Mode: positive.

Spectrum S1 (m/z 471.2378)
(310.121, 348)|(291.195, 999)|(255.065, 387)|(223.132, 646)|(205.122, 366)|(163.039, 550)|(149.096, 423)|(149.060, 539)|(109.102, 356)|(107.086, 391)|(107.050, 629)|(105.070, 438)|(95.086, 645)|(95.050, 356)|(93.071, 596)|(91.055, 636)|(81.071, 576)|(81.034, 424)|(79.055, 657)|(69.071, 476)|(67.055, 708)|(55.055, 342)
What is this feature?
Best ion formula, uncertain: C27H35O7+. CE 27.5.
Assigned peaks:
- m/z 55.055 C4H7+
- m/z 67.055 C5H7+
- m/z 69.071 C5H9+
- m/z 79.055 C6H7+
- m/z 81.034 C5H5O+
- m/z 81.071 C6H9+
- m/z 91.055 C7H7+
- m/z 93.071 C7H9+
- m/z 95.050 C6H7O+
- m/z 95.086 C7H11+
- m/z 105.070 C8H9+
- m/z 107.050 C7H7O+
- m/z 107.086 C8H11+
- m/z 109.102 C8H13+
- m/z 149.060 C9H9O2+
- m/z 149.096 C10H13O+
- m/z 163.039 C9H7O3+
- m/z 205.122 C13H17O2+
- m/z 223.132 C13H19O3+
- m/z 255.065 C15H11O4+
- m/z 291.195 C18H27O3+
- m/z 310.121 C19H18O4+•

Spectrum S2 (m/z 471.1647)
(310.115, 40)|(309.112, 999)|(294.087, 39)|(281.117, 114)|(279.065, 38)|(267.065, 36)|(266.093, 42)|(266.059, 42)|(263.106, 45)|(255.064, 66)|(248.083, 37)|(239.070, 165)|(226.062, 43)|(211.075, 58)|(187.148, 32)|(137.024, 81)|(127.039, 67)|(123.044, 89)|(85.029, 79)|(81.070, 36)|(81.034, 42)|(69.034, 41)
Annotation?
Likely formula C25H26O9 ([M+H]+, ion C25H27O9+). CE 27.5.
Assigned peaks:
- m/z 69.034 C4H5O+
- m/z 81.034 C5H5O+
- m/z 85.029 C4H5O2+
- m/z 123.044 C7H7O2+
- m/z 127.039 C6H7O3+
- m/z 137.024 C7H5O3+
- m/z 211.075 C14H11O2+
- m/z 239.070 C15H11O3+
- m/z 281.117 C18H17O3+
- m/z 309.112 C19H17O4+

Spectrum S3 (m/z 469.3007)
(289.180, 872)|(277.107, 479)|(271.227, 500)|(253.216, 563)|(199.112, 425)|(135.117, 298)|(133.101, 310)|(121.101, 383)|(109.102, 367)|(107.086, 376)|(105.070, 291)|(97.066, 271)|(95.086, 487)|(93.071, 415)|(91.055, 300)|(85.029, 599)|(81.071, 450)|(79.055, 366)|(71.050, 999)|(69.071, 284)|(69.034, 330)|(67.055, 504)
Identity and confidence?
By mass alone: 135.117 C10H15+, 133.101 C10H13+, 121.101 C9H13+, 109.102 C8H13+, 107.086 C8H11+, 105.070 C8H9+, 95.086 C7H11+, 93.071 C7H9+, 91.055 C7H7+. Formula: undetermined. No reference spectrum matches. CE 27.5.

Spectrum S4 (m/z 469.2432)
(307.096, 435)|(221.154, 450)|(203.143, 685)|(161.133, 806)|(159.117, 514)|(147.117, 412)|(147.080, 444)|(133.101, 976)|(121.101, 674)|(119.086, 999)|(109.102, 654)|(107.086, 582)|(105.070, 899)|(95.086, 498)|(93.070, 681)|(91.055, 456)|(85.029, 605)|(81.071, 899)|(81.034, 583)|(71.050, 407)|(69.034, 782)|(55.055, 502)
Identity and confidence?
Likely formula C24H36O9 ([M+H]+, ion C24H37O9+). CE 27.5.
Assigned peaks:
- m/z 55.055 C4H7+
- m/z 69.034 C4H5O+
- m/z 71.050 C4H7O+
- m/z 81.034 C5H5O+
- m/z 81.071 C6H9+
- m/z 85.029 C4H5O2+
- m/z 91.055 C7H7+
- m/z 93.070 C7H9+
- m/z 95.086 C7H11+
- m/z 105.070 C8H9+
- m/z 107.086 C8H11+
- m/z 109.102 C8H13+
- m/z 119.086 C9H11+
- m/z 121.101 C9H13+
- m/z 133.101 C10H13+
- m/z 147.080 C10H11O+
- m/z 147.117 C11H15+
- m/z 159.117 C12H15+
- m/z 161.133 C12H17+
- m/z 203.143 C14H19O+
- m/z 221.154 C14H21O2+

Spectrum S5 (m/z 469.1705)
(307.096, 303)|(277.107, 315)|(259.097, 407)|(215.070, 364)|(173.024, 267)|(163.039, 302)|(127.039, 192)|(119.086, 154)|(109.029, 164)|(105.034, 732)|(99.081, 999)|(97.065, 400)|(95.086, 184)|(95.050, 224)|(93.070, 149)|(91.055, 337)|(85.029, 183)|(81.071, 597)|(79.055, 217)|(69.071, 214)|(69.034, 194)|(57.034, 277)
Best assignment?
Best ion formula, uncertain: C22H29O11+. CE 27.5.
Assigned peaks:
- m/z 57.034 C3H5O+
- m/z 69.034 C4H5O+
- m/z 69.071 C5H9+
- m/z 79.055 C6H7+
- m/z 81.071 C6H9+
- m/z 85.029 C4H5O2+
- m/z 91.055 C7H7+
- m/z 93.070 C7H9+
- m/z 95.050 C6H7O+
- m/z 95.086 C7H11+
- m/z 97.065 C6H9O+
- m/z 99.081 C6H11O+
- m/z 105.034 C7H5O+
- m/z 109.029 C6H5O2+
- m/z 119.086 C9H11+
- m/z 127.039 C6H7O3+
- m/z 163.039 C9H7O3+
- m/z 215.070 C13H11O3+
- m/z 259.097 C15H15O4+
- m/z 277.107 C15H17O5+
- m/z 307.096 C19H15O4+

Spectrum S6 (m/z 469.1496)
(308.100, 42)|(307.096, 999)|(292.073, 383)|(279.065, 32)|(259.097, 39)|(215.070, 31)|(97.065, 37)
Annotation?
Best ion formula, uncertain: C25H25O9+. CE 27.5.
Assigned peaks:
- m/z 292.073 C18H12O4+•
- m/z 307.096 C19H15O4+

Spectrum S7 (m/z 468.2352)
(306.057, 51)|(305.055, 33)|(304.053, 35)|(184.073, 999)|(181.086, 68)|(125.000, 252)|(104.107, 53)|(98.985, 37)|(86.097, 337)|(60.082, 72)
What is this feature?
A weak lead: LPC 12:2;O2, C20H38NO9P, [M+H]+. CE 27.5.
Assigned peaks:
- m/z 60.082 C3H10N+
- m/z 86.097 C5H12N+
- m/z 104.107 C5H14NO+
- m/z 125.000 C2H6O4P+
- m/z 181.086 C10H13O3+
- m/z 184.073 C5H15NO4P+

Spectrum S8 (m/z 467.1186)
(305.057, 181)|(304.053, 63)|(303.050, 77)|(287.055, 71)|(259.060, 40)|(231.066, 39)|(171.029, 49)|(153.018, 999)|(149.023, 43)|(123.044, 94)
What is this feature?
[M+H]+ of C21H22O12; probably Taxifolin-3-glucoside, O=C1c2c(O)cc(O)cc2OC(c2ccc(O)c(O)c2)C1OC1OC(CO)C(O)C(O)C1O or a near isomer. CE 27.5.
Chance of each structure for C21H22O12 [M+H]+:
- O=C1c2c(O)cc(O)cc2OC(c2ccc(O)c(O)c2)C1OCC1OC(O)C(O)C(O)C1O 0.07
- Taxifolin-3-glucoside, O=C1c2c(O)cc(O)cc2OC(c2ccc(O)c(O)c2)C1OC1OC(CO)C(O)C(O)C1O 0.04
- Taxifolin 7-glucoside, O=C1c2c(O)cc(OC3OC(CO)C(O)C(O)C3O)cc2OC(c2ccc(O)c(O)c2)C1O 0.03
- something else 0.86
Assigned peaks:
- m/z 123.044 C7H7O2+
- m/z 149.023 C8H5O3+
- m/z 153.018 C7H5O4+
- m/z 171.029 C7H7O5+
- m/z 259.060 C14H11O5+
- m/z 287.055 C15H11O6+
- m/z 303.050 C15H11O7+

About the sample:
Organism listed for the study: Morus alba
MS platform: Q Exactive
Dataset: Reference metabolome of Morus alba, several tissues, redundant spectra removed
